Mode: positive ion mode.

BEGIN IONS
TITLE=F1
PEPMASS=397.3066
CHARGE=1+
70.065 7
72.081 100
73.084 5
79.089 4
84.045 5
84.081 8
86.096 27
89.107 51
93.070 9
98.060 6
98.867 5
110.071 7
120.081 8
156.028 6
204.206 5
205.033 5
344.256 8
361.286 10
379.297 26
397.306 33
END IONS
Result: Likely formula C22H40N2O4 ([M+H]+, ion C22H41N2O4+). Retention 174 s.
Assigned peaks: 397.306 = precursor | 379.297 = C22H39N2O3+ (loss of H2O) | 361.286 = C22H37N2O2+ (loss of 2 H2O) | 120.081 = C8H10N+ | 98.060 = C5H8NO+ | 93.070 = C7H9+ | 89.107 = C4H13N2+ | 86.096 = C5H12N+ | 84.081 = C5H10N+ | 84.045 = C4H6NO+ | 72.081 = C4H10N+ | 70.065 = C4H8N+

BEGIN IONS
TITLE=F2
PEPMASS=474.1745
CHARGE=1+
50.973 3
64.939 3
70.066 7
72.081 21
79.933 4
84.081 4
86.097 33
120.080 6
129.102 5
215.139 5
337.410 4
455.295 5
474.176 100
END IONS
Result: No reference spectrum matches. Formula: undetermined. By mass alone: 129.102 C6H13N2O+, 120.080 C8H10N+, 86.097 C5H12N+, 84.081 C5H10N+, 72.081 C4H10N+, 70.066 C4H8N+. Often a marker: 120.080 (phenylalanine immonium), 86.097 (leucine or isoleucine immonium), 70.066 (proline immonium); isomers are possible. Retention 167 s.

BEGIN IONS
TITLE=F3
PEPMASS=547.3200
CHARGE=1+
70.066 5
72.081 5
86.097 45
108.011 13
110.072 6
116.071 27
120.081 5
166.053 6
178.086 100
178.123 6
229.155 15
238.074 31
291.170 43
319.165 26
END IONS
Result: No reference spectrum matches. Formula candidates: C30H47N2O5S+ (score 0.66, explains 89%). Assuming C30H47N2O5S+: assigned ions: 319.165 C17H23N2O4+, 291.170 C16H23N2O3+, 229.155 C11H21N2O3+, 178.123 C11H16NO+, 178.086 C10H12NO2+, 166.053 C5H12NO3S+, 120.081 C8H10N+, 116.071 C5H10NO2+, 108.011 C2H6NO2S+, 86.097 C5H12N+, 72.081 C4H10N+, 70.066 C4H8N+. Retention 209 s.

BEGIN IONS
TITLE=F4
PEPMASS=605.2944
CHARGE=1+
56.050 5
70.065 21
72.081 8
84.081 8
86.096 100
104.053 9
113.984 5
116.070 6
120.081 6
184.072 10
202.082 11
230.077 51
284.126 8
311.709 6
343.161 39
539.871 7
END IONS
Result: Likely formula C28H40N6O9 ([M+H]+, ion C28H41N6O9+). A better scan would help confirm this. Retention 180 s.
Chance of each structure for C28H40N6O9 [M+H]+: CC(O)C(N)C(=O)NC(Cc1ccc(O)cc1)C(=O)N1CCCC1C(=O)NC(CCC(N)=O)C(=O)N1CCCC1C(=O)O (in silico) (7%) | CC(O)C(NC(=O)C(N)Cc1ccc(O)cc1)C(=O)N1CCCC1C(=O)NC(CCC(N)=O)C(=O)N1CCCC1C(=O)O (in silico) (4%) | other (89%)
Assigned peaks: 343.161 = C14H23N4O6+ | 230.077 = C8H12N3O5+ | 202.082 = C7H12N3O4+ | 184.072 = C7H10N3O3+ | 120.081 = C8H10N+ | 116.070 = C5H10NO2+ | 86.096 = C5H12N+ | 84.081 = C5H10N+ | 72.081 = C4H10N+ | 70.065 = C4H8N+ | 56.050 = C3H6N+

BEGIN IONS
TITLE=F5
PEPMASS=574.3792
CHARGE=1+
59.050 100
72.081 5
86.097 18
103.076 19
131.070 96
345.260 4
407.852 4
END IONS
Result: Likely formula C26H52O12 ([M+NH4]+, ion C26H56NO12+). Retention 245 s.
Chance of each structure: COCCOCCOCCOCCOCCOCCOCCOCCOCCOCCC(=O)OC(C)(C)C as [M+NH4]+ (11%) | COCCOCCOCCOCCOCCOCCNCCOCCOCCOCCOCCOCCOC as [M+H]+ (5%) | CCCCOCCOCCOCCOCCOCCOCCOCCOCCOCCOCCC(=O)OC as [M+NH4]+ (5%) | other (79%)
Assigned peaks: 131.070 = C6H11O3+ | 103.076 = C5H11O2+ | 59.050 = C3H7O+

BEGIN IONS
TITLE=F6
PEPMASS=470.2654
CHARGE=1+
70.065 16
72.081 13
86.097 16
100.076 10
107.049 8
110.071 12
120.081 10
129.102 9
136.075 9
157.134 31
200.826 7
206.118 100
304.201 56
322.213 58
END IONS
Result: Ion formula probably C26H36N3O5+. Retention 191 s.
Chance of each structure for C26H35N3O5 [M+H]+: O=CNCCCCN(CCCNC(=O)CCc1ccc(O)cc1)C(=O)CCc1ccc(O)cc1 (in silico) (13%) | other (87%)
Assigned peaks: 322.213 = C17H28N3O3+ (loss of C9H8O2) | 304.201 = C17H26N3O2+ (loss of C9H10O3) | 206.118 = C12H16NO2+ | 157.134 = C8H17N2O+ | 136.075 = C8H10NO+ | 129.102 = C6H13N2O+ | 120.081 = C8H10N+ | 110.071 = C5H8N3+ | 107.049 = C7H7O+ | 100.076 = C5H10NO+ | 86.097 = C5H12N+ | 72.081 = C4H10N+ | 70.065 = C4H8N+

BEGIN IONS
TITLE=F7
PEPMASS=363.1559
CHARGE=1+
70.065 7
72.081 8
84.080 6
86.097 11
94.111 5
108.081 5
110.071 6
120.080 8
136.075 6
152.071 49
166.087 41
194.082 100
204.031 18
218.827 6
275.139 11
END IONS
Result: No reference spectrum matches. Formula: undetermined. By mass alone: 166.087 C9H12NO2+, 152.071 C8H10NO2+, 120.080 C8H10N+, 110.071 C5H8N3+, 108.081 C7H10N+, 86.097 C5H12N+, 84.080 C5H10N+, 72.081 C4H10N+, 70.065 C4H8N+. Retention 167 s.

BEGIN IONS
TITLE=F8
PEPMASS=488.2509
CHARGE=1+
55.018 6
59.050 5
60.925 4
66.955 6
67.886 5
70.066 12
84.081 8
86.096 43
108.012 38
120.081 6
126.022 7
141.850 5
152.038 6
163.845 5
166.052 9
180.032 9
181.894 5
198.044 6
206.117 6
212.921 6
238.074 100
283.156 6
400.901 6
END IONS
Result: Likely formula C20H41NO10S ([M+H]+, ion C20H42NO10S+). Retention 191 s.
Chance of each structure for C20H41NO10S [M+H]+: CC(O)COC(C)COC(C)COC(C)COC(C)COC(C)C(=O)NCCS(=O)(=O)O (in silico) (16%) | other (84%)
Assigned peaks: 238.074 = C8H16NO5S+ | 206.117 = C12H16NO2+ | 198.044 = C5H12NO5S+ | 180.032 = C5H10NO4S+ | 152.038 = C4H10NO3S+ | 126.022 = C2H8NO3S+ | 120.081 = C8H10N+ | 108.012 = C2H6NO2S+ | 86.096 = C5H12N+ | 84.081 = C5H10N+ | 70.066 = C4H8N+ | 59.050 = C3H7O+ | 55.018 = C3H3O+

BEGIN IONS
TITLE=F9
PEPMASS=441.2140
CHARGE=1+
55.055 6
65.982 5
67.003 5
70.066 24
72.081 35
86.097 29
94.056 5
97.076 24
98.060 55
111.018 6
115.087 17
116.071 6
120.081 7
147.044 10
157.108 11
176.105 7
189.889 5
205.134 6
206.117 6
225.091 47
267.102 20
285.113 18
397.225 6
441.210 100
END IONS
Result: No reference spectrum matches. Formula: undetermined. Precursor loses CO2 to 397.225. By mass alone: 157.108 C6H13N4O+, 120.081 C8H10N+, 116.071 C5H10NO2+, 115.087 C5H11N2O+, 111.018 C4H3N2O2+, 98.060 C5H8NO+, 97.076 C5H9N2+, 86.097 C5H12N+, 72.081 C4H10N+, 70.066 C4H8N+, 55.055 C4H7+. Often a marker: 86.097 (leucine or isoleucine immonium), 70.066 (proline immonium); isomers are possible. Retention 176 s.

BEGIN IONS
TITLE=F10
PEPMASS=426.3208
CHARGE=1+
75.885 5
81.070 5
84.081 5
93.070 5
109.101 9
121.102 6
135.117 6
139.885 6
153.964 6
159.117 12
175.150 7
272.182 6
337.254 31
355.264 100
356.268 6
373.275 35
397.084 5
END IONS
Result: [M+NH4]+ of C24H40O5; best candidate, uncertain: cholic acid, CC(CCC(=O)O)C1CCC2C3C(O)CC4CC(O)CCC4(C)C3CC(O)C12C. Class: Steroids and steroid derivatives. Retention 265 s.
Chance of each structure for C24H40O5 [M+NH4]+: cholic acid, CC(CCC(=O)O)C1CCC2C3C(O)CC4CC(O)CCC4(C)C3CC(O)C12C (61%) | avicholic acid, CC(CCC(=O)O)C1C(O)CC2C3C(O)CC4CC(O)CCC4(C)C3CCC21C (4%) | other (35%)
Assigned peaks: 373.275 = C24H37O3+ (loss of 2 H2O + NH3) | 355.264 = C24H35O2+ (loss of H9NO3) | 337.254 = C24H33O+ (loss of H11NO4) | 159.117 = C12H15+ | 135.117 = C10H15+ | 121.102 = C9H13+ | 109.101 = C8H13+ | 93.070 = C7H9+ | 81.070 = C6H9+

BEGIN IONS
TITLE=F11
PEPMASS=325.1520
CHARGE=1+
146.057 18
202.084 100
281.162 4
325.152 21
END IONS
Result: Likely formula C17H22N2O3 ([M+Na]+, ion C17H22N2NaO3+). Retention 205 s.
Assigned peaks: 325.152 = precursor | 281.162 = C16H22N2NaO+ (loss of CO2) | 202.084 = C10H13NNaO2+ (loss of C7H9NO) | 146.057 = C7H9NNaO+ (loss of C10H13NO2)

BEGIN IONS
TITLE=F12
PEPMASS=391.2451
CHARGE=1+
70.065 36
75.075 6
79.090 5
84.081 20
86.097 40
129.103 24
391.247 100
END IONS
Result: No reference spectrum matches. Formula candidates: C19H31N6O3+ (score 0.11, explains 83%). By mass alone: 129.103 C6H13N2O+, 86.097 C5H12N+, 84.081 C5H10N+, 70.065 C4H8N+. Often a marker: 86.097 (leucine or isoleucine immonium), 84.081 (lysine or pipecolate immonium), 70.065 (proline immonium); isomers are possible. Retention 174 s.

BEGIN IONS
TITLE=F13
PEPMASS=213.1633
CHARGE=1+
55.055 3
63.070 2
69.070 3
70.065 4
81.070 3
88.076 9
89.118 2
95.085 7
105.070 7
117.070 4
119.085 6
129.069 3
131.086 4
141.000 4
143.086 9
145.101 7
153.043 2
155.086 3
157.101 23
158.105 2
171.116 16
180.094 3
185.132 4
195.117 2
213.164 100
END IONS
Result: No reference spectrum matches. Formula: undetermined. Precursor loses C2H4 to 185.132, C3H6 to 171.116, C4H8 to 157.101, C5H8 to 145.101. By mass alone: 171.116 C13H15+, 157.101 C12H13+, 155.086 C12H11+, 145.101 C11H13+, 143.086 C11H11+, 131.086 C10H11+, 129.069 C10H9+, 119.085 C9H11+, 117.070 C9H9+, 105.070 C8H9+, 95.085 C7H11+, 81.070 C6H9+, 69.070 C5H9+, 55.055 C4H7+. Retention 263 s.

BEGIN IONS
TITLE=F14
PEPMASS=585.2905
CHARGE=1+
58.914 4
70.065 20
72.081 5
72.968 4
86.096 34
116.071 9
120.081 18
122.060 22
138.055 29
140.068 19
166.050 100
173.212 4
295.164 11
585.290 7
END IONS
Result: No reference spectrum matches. Formula: undetermined. By mass alone: 138.055 C7H8NO2+, 122.060 C7H8NO+, 120.081 C8H10N+, 116.071 C5H10NO2+, 86.096 C5H12N+, 70.065 C4H8N+. Often a marker: 120.081 (phenylalanine immonium), 86.096 (leucine or isoleucine immonium), 70.065 (proline immonium); isomers are possible. Retention 196 s.

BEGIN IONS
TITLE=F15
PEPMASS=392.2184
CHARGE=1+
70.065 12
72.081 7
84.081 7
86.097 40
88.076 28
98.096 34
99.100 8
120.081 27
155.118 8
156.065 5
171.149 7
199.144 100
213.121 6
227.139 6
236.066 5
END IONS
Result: Ion formula probably C20H30N3O5+. Retention 162 s.
Assigned peaks: 227.139 = C11H19N2O3+ (loss of C9H11NO2) | 199.144 = C10H19N2O2+ (loss of C10H11NO3) | 171.149 = C9H19N2O+ | 156.065 = C7H10NO3+ | 155.118 = C8H15N2O+ | 120.081 = C8H10N+ | 98.096 = C6H12N+ | 88.076 = C4H10NO+ | 86.097 = C5H12N+ | 84.081 = C5H10N+ | 72.081 = C4H10N+ | 70.065 = C4H8N+

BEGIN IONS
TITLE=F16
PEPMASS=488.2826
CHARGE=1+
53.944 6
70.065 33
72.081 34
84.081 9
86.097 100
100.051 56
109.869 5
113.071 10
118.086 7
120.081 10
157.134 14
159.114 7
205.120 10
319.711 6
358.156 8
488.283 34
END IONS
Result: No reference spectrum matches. Formula: undetermined. By mass alone: 157.134 C8H17N2O+, 120.081 C8H10N+, 118.086 C5H12NO2+, 113.071 C5H9N2O+, 100.051 C3H6N3O+, 86.097 C5H12N+, 84.081 C5H10N+, 72.081 C4H10N+, 70.065 C4H8N+. Often a marker: 86.097 (leucine or isoleucine immonium), 70.065 (proline immonium); isomers are possible. Retention 161 s.

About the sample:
Organism: Mus musculus
Instrument: Q Exactive
Preparation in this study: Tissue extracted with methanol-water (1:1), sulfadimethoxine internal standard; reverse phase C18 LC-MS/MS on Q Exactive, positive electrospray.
Extract: methanol-water (1:1)
Method: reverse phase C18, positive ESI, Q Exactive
Dataset: ABX 3D Mouse Plates 1-16
Tags: 3DMouse
Accession: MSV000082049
